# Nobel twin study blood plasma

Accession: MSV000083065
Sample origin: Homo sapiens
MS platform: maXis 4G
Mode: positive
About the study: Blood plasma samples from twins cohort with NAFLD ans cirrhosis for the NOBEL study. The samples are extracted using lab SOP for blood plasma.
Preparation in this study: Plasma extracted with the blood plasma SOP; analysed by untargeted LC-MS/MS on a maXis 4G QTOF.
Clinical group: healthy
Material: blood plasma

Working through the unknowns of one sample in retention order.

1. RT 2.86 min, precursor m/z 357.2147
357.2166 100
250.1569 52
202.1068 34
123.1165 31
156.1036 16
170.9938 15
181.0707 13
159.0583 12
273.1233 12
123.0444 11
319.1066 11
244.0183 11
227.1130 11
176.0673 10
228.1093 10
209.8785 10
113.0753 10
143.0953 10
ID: By mass alone: 123.1165 C9H15+, 123.0444 C7H7O2+. Formula: undetermined. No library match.

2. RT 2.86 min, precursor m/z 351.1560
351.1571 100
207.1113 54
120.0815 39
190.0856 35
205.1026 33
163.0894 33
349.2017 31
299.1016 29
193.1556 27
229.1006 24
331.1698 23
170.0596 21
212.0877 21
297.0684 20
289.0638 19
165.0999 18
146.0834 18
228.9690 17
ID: Tentative composition C17H23N2O6+. This scan alone may not settle the call.

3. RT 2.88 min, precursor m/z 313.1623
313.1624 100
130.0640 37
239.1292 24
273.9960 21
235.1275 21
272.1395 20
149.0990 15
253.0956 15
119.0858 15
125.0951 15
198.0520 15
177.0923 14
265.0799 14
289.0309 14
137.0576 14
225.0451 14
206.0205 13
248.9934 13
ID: Tentative composition C14H26NaO6+. This ion alone may not settle the call. Much of the strong signal is not assigned to this ion.
